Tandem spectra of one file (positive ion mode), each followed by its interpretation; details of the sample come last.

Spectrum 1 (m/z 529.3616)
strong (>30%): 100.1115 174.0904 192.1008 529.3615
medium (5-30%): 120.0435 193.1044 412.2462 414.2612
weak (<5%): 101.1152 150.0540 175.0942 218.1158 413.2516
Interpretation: Ion formula probably C31H49N2O5+. Estimated probability 0.76. Eluted at 508 s.
Peaks:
529.3615 C31H49N2O5+ precursor
414.2612 C25H36NO4+
412.2462 C25H34NO4+
192.1008 C11H14NO2+
174.0904 C11H12NO+
150.0540 C8H8NO2+
100.1115 C6H14N+

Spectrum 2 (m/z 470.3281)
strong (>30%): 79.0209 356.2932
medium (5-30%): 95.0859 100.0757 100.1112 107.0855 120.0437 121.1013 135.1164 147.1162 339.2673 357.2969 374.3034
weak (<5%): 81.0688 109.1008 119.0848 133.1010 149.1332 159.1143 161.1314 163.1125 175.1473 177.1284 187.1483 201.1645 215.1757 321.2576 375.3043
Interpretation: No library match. Tentative formulas, best first: C26H48NO4S+ (score 0.54, explains 100%). Top candidate: [M+H]+ of C26H47NO4S. Under C26H48NO4S+: assigned ions: 374.3034 C24H40NO2+, 356.2932 C24H38NO+, 161.1314 C12H17+, 147.1162 C11H15+, 135.1164 C10H15+, 133.1010 C10H13+, 121.1013 C9H13+, 107.0855 C8H11+, 100.1112 C6H14N+, 100.0757 C5H10NO+, 95.0859 C7H11+, 79.0209 C2H7OS+. Eluted at 508 s.

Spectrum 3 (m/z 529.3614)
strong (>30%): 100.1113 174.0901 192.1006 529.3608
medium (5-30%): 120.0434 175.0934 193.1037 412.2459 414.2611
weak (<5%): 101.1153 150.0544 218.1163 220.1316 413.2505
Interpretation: Ion formula probably C31H49N2O5+. Estimated probability 0.76. Eluted at 509 s.
Peaks:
529.3608 C31H49N2O5+ precursor
414.2611 C25H36NO4+
412.2459 C25H34NO4+
192.1006 C11H14NO2+
174.0901 C11H12NO+
150.0544 C8H8NO2+
100.1113 C6H14N+

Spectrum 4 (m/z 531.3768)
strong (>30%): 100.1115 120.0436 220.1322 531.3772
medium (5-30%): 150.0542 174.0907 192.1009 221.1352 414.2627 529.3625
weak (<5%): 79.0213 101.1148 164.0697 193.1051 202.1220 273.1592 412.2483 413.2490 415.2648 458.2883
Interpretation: C31H51N2O5+; most likely C31H50N2O5 as [M+H]+. No structure assigned. Likely class: Benzene and substituted derivatives. A better scan would help confirm this. Estimated probability 0.74. Eluted at 509 s.
Peaks:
531.3772 C31H51N2O5+ precursor
414.2627 C25H36NO4+
220.1322 C13H18NO2+
202.1220 C13H16NO+
192.1009 C11H14NO2+
174.0907 C11H12NO+
164.0697 C9H10NO2+
150.0542 C8H8NO2+
100.1115 C6H14N+

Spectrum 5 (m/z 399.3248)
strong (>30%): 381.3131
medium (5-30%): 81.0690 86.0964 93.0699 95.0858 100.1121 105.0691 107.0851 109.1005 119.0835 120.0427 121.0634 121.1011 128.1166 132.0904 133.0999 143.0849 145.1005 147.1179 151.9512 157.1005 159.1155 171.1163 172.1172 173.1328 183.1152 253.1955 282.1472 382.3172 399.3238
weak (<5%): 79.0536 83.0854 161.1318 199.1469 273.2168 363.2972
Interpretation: Ion formula probably C27H43O2+. Estimated probability 0.86. Eluted at 510 s.
Peaks:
399.3238 C27H43O2+ precursor
381.3131 C27H41O+ loss of H2O
253.1955 C19H25+
199.1469 C15H19+
183.1152 C14H15+
173.1328 C13H17+
171.1163 C13H15+
161.1318 C12H17+
159.1155 C12H15+
157.1005 C12H13+
145.1005 C11H13+
143.0849 C11H11+
133.0999 C10H13+
121.1011 C9H13+
121.0634 C8H9O+
109.1005 C8H13+
107.0851 C8H11+
105.0691 C8H9+
95.0858 C7H11+
93.0699 C7H9+
83.0854 C6H11+
81.0690 C6H9+
79.0536 C6H7+

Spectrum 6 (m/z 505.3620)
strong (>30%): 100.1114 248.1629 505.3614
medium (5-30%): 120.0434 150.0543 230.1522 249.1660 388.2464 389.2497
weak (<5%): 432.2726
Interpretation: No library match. Tentative formulas, best first: C26H53N2O5S+ (score 0.12, explains 91%). By mass alone: 100.1114 C6H14N+. Eluted at 512 s.

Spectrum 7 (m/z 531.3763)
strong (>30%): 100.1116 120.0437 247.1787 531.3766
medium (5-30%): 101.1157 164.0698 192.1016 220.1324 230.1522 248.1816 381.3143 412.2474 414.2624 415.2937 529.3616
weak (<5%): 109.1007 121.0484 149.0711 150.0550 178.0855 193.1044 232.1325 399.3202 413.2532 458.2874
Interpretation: Ion formula probably C31H51N2O5+. Estimated probability 0.59. Eluted at 513 s.
Peaks:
531.3766 C31H51N2O5+ precursor
415.2937 C25H39N2O3+
414.2624 C25H36NO4+
381.3143 C27H41O+
247.1787 C15H23N2O+
230.1522 C15H20NO+
220.1324 C13H18NO2+
192.1016 C11H14NO2+
178.0855 C10H12NO2+
164.0698 C9H10NO2+
100.1116 C6H14N+

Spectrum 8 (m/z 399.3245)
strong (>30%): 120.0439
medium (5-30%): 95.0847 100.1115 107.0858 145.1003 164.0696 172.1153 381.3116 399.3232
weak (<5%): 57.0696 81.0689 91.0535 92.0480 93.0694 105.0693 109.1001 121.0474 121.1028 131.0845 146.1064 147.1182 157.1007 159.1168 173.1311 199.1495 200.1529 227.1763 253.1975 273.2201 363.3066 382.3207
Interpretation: Ion formula probably C27H43O2+. A better scan would help confirm this. Much of the strong signal is not assigned to this ion. Eluted at 513 s.

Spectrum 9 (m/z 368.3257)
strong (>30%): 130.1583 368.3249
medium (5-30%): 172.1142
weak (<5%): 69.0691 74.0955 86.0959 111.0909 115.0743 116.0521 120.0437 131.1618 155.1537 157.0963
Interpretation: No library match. Tentative formulas, best first: C21H42N3O2+ (score 0.51, explains 79%). Top candidate: [M+H]+ of C21H41N3O2. Under C21H42N3O2+: fragment formulas: 157.0963 C7H13N2O2+, 130.1583 C8H20N+, 115.0743 C6H11O2+, 111.0909 C6H11N2+, 86.0959 C5H12N+. Eluted at 513 s.

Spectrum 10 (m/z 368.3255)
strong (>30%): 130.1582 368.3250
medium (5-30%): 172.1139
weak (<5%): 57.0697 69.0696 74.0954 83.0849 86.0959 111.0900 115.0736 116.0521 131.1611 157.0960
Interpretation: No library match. Tentative formulas, best first: C21H42N3O2+ (score 0.43, explains 75%). By mass alone: 130.1582 C8H20N+, 86.0959 C5H12N+. Eluted at 514 s.

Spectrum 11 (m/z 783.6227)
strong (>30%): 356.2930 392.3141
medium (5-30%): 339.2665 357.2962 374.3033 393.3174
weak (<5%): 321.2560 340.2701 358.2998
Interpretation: Ion formula probably C48H83N2O6+. Estimated probability 0.64. Eluted at 515 s.
Peaks:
392.3141 C24H42NO3+
374.3033 C24H40NO2+
356.2930 C24H38NO+
339.2665 C24H35O+

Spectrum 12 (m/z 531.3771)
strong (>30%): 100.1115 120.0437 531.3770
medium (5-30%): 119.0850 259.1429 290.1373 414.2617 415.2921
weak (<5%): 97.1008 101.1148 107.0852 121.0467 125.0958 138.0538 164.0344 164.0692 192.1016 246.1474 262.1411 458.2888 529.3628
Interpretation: C31H51N2O5+; most likely C31H50N2O5 as [M+H]+. No structure assigned. Likely class: Benzene and substituted derivatives. Estimated probability 0.81. Eluted at 516 s.
Peaks:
531.3770 C31H51N2O5+ precursor
415.2921 C25H39N2O3+
414.2617 C25H36NO4+
290.1373 C16H20NO4+
259.1429 C15H19N2O2+
246.1474 C15H20NO2+
192.1016 C11H14NO2+
164.0692 C9H10NO2+
125.0958 C8H13O+
119.0850 C9H11+
100.1115 C6H14N+

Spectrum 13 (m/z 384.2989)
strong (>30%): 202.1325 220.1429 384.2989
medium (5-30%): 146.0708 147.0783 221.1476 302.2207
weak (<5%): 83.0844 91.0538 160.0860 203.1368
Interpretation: Ion formula probably C24H38N3O+. This ion alone may not settle the call. Estimated probability 0.72. Eluted at 517 s.
Peaks:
384.2989 C24H38N3O+ precursor
302.2207 C18H28N3O+ loss of C6H10
220.1429 C12H18N3O+
202.1325 C12H16N3+
160.0860 C9H10N3+
146.0708 C8H8N3+

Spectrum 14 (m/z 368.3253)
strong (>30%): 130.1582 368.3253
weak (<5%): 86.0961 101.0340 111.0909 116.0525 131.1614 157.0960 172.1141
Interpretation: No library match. Tentative formulas, best first: C21H42N3O2+ (score 0.57, explains 79%). Top candidate: [M+H]+ of C21H41N3O2. Under C21H42N3O2+: assigned ions: 130.1582 C8H20N+, 101.0340 C3H5N2O2+. Eluted at 517 s.

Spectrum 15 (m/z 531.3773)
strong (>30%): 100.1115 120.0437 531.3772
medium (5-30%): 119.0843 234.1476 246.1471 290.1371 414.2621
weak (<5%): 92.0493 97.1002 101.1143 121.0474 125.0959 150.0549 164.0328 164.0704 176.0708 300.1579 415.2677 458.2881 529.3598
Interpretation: C31H51N2O5+; most likely C31H50N2O5 as [M+H]+. No structure assigned. Likely class: Benzene and substituted derivatives. Estimated probability 0.82. Eluted at 517 s.
Peaks:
531.3772 C31H51N2O5+ precursor
414.2621 C25H36NO4+
300.1579 C18H22NO3+
290.1371 C16H20NO4+
246.1471 C15H20NO2+
234.1476 C14H20NO2+
164.0704 C9H10NO2+
125.0959 C8H13O+
119.0843 C9H11+
100.1115 C6H14N+

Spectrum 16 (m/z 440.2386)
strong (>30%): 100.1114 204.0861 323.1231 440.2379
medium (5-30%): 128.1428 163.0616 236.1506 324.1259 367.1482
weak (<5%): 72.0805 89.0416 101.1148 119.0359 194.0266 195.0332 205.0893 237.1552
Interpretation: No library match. No confident formula. By mass alone: 128.1428 C8H18N+, 100.1114 C6H14N+. Eluted at 518 s.

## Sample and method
Instrument: ESI-qQTOF Impact II
Study design: Streptomyces sp. BRA-346 was cultured in A1 medium with or without chemical elicitors to induce epoxyketone peptide production. Crude ethyl acetate extracts and 50% methanol C8 fractions were compared by UPLC-MS/MS and molecular networking.
Run type: medium control
Medium: A1 medium
Title: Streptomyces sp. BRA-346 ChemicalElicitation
